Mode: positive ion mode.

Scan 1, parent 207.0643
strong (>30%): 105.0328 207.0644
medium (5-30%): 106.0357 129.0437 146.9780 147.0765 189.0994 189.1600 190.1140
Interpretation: Ion formula probably C9H12NaO4+. A better scan would help confirm this. tR 1.1 min.

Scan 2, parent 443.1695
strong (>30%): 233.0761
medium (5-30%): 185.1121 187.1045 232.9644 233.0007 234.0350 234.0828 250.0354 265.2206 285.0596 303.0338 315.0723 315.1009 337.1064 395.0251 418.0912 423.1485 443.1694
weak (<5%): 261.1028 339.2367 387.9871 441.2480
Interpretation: Composition C22H28NaO8+; not identified further. A better scan would help confirm this. (p = 0.96). tR 1.2 min.

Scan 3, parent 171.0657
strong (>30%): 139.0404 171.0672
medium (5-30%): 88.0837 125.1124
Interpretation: Precursor loses CH4O to 139.0404. Likely formula C8H10O4 ([M+H]+, ion C8H11O4+). A better scan would help confirm this. (p = 0.82). tR 1.3 min.
Possible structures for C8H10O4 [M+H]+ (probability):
  16% COc1cc(O)cc(OC)c1O
  3% Musaolide F, COCC1=C(C(C)=O)COC1=O
  81% other

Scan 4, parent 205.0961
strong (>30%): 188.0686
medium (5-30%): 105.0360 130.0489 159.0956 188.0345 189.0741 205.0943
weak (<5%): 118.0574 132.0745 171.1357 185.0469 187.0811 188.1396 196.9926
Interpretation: Likely formula C11H12N2O2 ([M+H]+, ion C11H13N2O2+). tR 1.3 min.

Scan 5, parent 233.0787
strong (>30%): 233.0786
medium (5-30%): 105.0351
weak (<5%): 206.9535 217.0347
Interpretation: Likely formula C11H14O4 ([M+Na]+, ion C11H14NaO4+). This ion alone may not settle the call. (p = 0.88). tR 1.3 min.

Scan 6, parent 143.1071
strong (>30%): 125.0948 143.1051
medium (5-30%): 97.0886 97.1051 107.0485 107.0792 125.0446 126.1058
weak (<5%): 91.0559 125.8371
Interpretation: Likely formula C8H14O2 ([M+H]+, ion C8H15O2+). tR 1.4 min.

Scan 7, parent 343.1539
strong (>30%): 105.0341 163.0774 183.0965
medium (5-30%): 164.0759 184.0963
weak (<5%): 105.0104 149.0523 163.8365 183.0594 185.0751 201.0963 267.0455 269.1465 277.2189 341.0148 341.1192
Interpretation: Ion formula probably C20H23O5+. A better scan would help confirm this. Some main peaks are unassigned, so the spectrum may be mixed. tR 1.5 min.

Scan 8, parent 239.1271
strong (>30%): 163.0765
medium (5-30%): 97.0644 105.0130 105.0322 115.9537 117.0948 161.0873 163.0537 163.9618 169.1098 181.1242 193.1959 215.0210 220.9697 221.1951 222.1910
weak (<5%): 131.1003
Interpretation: Likely formula C13H18O4 ([M+H]+, ion C13H19O4+). Likely class: Benzene and substituted derivatives. A better scan would help confirm this. (p = 0.93). tR 1.6 min.
Possible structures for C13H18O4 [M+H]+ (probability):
  30% 1-(2-hydroxypropoxy)propan-2-yl benzoate, CC(O)COCC(C)OC(=O)c1ccccc1
  11% 3-(3-hydroxypropoxy)propyl benzoate, O=C(OCCCOCCCO)c1ccccc1
  5% 2-(2-hydroxypropoxy)propyl benzoate, CC(O)COC(C)COC(=O)c1ccccc1
  5% 1-(1-hydroxypropan-2-yloxy)propan-2-yl benzoate, CC(CO)OCC(C)OC(=O)c1ccccc1
  3% 2-(1-hydroxypropan-2-yloxy)propyl benzoate, CC(CO)OC(C)COC(=O)c1ccccc1
  46% other

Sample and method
Source: Homo sapiens
Mass spectrometer: maXis
Run details: clinical group: deceased; extract: 80% methanol; treatment: decomposition of donor body outdoors; method: reverse phase C18, positive ESI, maXis II; material: skin swab
Dataset: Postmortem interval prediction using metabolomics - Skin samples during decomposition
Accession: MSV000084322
